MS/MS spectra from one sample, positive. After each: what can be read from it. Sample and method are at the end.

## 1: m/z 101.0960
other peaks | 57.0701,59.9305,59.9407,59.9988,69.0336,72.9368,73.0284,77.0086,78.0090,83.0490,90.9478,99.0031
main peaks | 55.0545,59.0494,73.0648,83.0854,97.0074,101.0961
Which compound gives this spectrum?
C6H13O+; most likely C6H12O as [M+H]+. No structure assigned. It comes off at 1.2 min.
Assigned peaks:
- 55.0545 C4H7+ loss of C2H6O
- 57.0701 C4H9+ loss of C2H4O
- 59.0494 C3H7O+ loss of C3H6
- 73.0648 C4H9O+ loss of C2H4
- 83.0854 C6H11+ loss of H2O
- 101.0961 precursor

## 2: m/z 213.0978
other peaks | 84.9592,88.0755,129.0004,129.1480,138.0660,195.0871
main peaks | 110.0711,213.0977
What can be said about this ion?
Tentatively Histidylglycine, NC(Cc1c[nH]cn1)C(=O)NCC(=O)O or a related isomer (C8H12N4O3, [M+H]+). Class: Carboxylic acids and derivatives. It comes off at 1.3 min.
Possible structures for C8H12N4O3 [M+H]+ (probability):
- Histidylglycine, NC(Cc1c[nH]cn1)C(=O)NCC(=O)O (0.67)
- other (0.33)
Assigned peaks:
- 88.0755 C4H10NO+ loss of C4H3N3O2
- 110.0711 C5H8N3+ loss of C3H5NO3
- 195.0871 C8H11N4O2+ loss of H2O
- 213.0977 precursor

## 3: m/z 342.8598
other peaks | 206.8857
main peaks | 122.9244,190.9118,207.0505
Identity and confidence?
Likely inorganic or metal-containing ion. It comes off at 1.4 min.

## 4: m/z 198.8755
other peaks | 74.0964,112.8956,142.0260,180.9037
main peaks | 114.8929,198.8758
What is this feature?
Likely inorganic or metal-containing ion. It comes off at 1.4 min.

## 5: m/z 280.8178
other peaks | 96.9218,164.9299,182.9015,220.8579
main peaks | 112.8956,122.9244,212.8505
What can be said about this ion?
Likely inorganic or metal-containing ion. It comes off at 1.5 min.

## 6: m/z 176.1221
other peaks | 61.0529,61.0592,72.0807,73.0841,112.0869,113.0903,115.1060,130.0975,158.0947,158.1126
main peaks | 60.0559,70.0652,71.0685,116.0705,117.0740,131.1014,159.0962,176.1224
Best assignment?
The ion is C6H15N4O2+. The selected precursor is its M+1 isotope peak. It comes off at 1.5 min.

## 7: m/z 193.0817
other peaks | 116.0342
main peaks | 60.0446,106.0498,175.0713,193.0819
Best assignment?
Tentatively H-ser-ser-oh, NC(CO)C(=O)NC(CO)C(=O)O or a related isomer (C6H12N2O5, [M+H]+). Class: Carboxylic acids and derivatives. It comes off at 1.5 min.
Possible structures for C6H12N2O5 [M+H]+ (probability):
- H-ser-ser-oh, NC(CO)C(=O)NC(CO)C(=O)O (0.66)
- other (0.34)
Assigned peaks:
- 60.0446 C2H6NO+ loss of C4H7NO4
- 106.0498 C3H8NO3+ loss of C3H5NO2
- 175.0713 C6H11N2O4+ loss of H2O
- 193.0819 precursor

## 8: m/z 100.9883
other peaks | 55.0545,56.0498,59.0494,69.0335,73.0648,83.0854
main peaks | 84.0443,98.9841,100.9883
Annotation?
Unknown. It comes off at 1.5 min.

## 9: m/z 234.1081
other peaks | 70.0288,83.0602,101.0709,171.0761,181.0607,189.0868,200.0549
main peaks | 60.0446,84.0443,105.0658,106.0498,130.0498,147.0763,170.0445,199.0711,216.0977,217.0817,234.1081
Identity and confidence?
Tentatively Ser-Gln, NC(=O)CCC(NC(=O)C(N)CO)C(=O)O or a related isomer (C8H15N3O5, [M+H]+). Class: Carboxylic acids and derivatives. It comes off at 1.5 min.
Possible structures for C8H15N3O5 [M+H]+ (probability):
- Ser-Gln, NC(=O)CCC(NC(=O)C(N)CO)C(=O)O (0.64)
- other (0.36)
Assigned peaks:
- 60.0446 C2H6NO+ loss of C6H10N2O4
- 70.0288 C3H4NO+ loss of C5H12N2O4
- 83.0602 C4H7N2+ loss of C4H9NO5
- 84.0443 C4H6NO+ loss of C4H10N2O4
- 101.0709 C4H9N2O+ loss of C4H7NO4
- 105.0658 C3H9N2O2+ loss of C5H7NO3
- 106.0498 C3H8NO3+ loss of C5H8N2O2
- 130.0498 C5H8NO3+ loss of C3H8N2O2
- 147.0763 C5H11N2O3+ loss of C3H5NO2
- 170.0445 C7H8NO4+ loss of CH8N2O
- 171.0761 C7H11N2O3+ loss of CH5NO2
- 181.0607 C8H9N2O3+ loss of 2 H2O + NH3
- 189.0868 C7H13N2O4+ loss of CH3NO
- 199.0711 C8H11N2O4+ loss of H2O + NH3
- 216.0977 C8H14N3O4+ loss of H2O
- 217.0817 C8H13N2O5+ loss of NH3
- 234.1081 precursor

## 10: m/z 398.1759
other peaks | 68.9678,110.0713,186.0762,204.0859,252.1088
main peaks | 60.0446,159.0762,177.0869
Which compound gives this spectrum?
Tentative formulas, best first: C14H28N3O10+ 0.74. The first would be C14H27N3O10 as [M+H]+. Under C14H28N3O10+: fragment formulas: 204.0859 C8H14NO5+, 186.0762 C8H12NO4+, 177.0869 C6H13N2O4+, 159.0762 C6H11N2O3+, 110.0713 C5H8N3+, 60.0446 C2H6NO+. It comes off at 1.7 min.

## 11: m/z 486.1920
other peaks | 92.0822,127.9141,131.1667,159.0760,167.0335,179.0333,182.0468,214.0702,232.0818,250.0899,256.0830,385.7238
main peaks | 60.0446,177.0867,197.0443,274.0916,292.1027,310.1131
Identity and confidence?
Fragments with one fitting formula: 159.0760 C6H11N2O3+, 60.0446 C2H6NO+. It comes off at 1.7 min.

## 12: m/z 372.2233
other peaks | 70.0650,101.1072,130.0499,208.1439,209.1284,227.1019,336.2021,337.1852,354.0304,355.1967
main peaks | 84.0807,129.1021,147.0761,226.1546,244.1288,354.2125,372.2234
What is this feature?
Tentatively Lys-Pro-Gln, NCCCCC(N)C(=O)N1CCCC1C(=O)NC(CCC(N)=O)C(=O)O or a related isomer (C16H29N5O5, [M+H]+). Class: Polypeptides. It comes off at 1.7 min.
Possible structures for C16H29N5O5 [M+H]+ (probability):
- Lys-Pro-Gln, NCCCCC(N)C(=O)N1CCCC1C(=O)NC(CCC(N)=O)C(=O)O (0.54)
- other (0.46)
Assigned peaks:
- 70.0650 C4H8N+
- 84.0807 C5H10N+
- 129.1021 C6H13N2O+
- 147.0761 C5H11N2O3+
- 209.1284 C11H17N2O2+ loss of C5H13N3O3
- 226.1546 C11H20N3O2+ loss of C5H10N2O3
- 227.1019 C10H15N2O4+ loss of C6H15N3O
- 244.1288 C10H18N3O4+ loss of C6H12N2O
- 336.2021 C16H26N5O3+ loss of 2 H2O
- 354.2125 C16H28N5O4+ loss of H2O
- 355.1967 C16H27N4O5+ loss of NH3
- 372.2234 precursor

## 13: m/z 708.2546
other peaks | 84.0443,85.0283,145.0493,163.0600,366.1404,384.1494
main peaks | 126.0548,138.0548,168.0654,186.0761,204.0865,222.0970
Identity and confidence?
Tentatively (a-mannosyl)2-b-mannosyl-N-acetylglucosamine, CC(=O)NC1C(O)OC(CO)C(OC2OC(CO)C(O)C(OC3OC(CO)C(O)C(OC4OC(CO)C(O)C(O)C4O)C3O)C2O)C1O or a related isomer (C26H45NO21, [M+H]+). Class: Organooxygen compounds. It comes off at 1.8 min.
Assigned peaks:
- 126.0548 C6H8NO2+
- 138.0548 C7H8NO2+
- 163.0600 C6H11O5+
- 168.0654 C8H10NO3+
- 186.0761 C8H12NO4+
- 204.0865 C8H14NO5+
- 222.0970 C8H16NO6+
- 366.1404 C14H24NO10+
- 384.1494 C14H26NO11+

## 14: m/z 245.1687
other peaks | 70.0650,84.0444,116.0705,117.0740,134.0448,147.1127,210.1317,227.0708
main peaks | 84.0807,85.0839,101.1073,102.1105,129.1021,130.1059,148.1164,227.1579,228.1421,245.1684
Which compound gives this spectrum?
The ion is C11H22N3O3+. The selected precursor is its M+1 isotope peak. It comes off at 1.8 min.

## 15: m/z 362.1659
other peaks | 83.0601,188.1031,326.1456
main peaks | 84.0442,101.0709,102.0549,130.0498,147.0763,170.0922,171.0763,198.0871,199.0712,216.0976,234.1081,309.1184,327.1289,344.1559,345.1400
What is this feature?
Tentatively Gln-Ser-Gln, NC(=O)CCC(N)C(=O)NC(CO)C(=O)NC(CCC(N)=O)C(=O)O or a related isomer (C13H23N5O7, [M+H]+). It comes off at 1.8 min.
Possible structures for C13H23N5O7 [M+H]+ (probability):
- Gln-Ser-Gln, NC(=O)CCC(N)C(=O)NC(CO)C(=O)NC(CCC(N)=O)C(=O)O (0.67)
- other (0.33)
Assigned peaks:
- 83.0601 C4H7N2+
- 84.0442 C4H6NO+
- 101.0709 C4H9N2O+
- 102.0549 C4H8NO2+
- 130.0498 C5H8NO3+
- 147.0763 C5H11N2O3+
- 170.0922 C7H12N3O2+ loss of C6H12N2O5
- 171.0763 C7H11N2O3+ loss of C6H13N3O4
- 188.1031 C7H14N3O3+ loss of C6H10N2O4
- 198.0871 C8H12N3O3+ loss of C5H12N2O4
- 199.0712 C8H11N2O4+ loss of C5H13N3O3
- 216.0976 C8H14N3O4+ loss of C5H10N2O3
- 234.1081 C8H16N3O5+ loss of C5H8N2O2
- 309.1184 C13H17N4O5+ loss of 2 H2O + NH3
- 326.1456 C13H20N5O5+ loss of 2 H2O
- 327.1289 C13H19N4O6+ loss of H2O + NH3
- 344.1559 C13H22N5O6+ loss of H2O
- 345.1400 C13H21N4O7+ loss of NH3

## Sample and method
Organism or sample type: Homo sapiens
Method: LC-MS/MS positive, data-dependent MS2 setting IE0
Material: saliva
Project: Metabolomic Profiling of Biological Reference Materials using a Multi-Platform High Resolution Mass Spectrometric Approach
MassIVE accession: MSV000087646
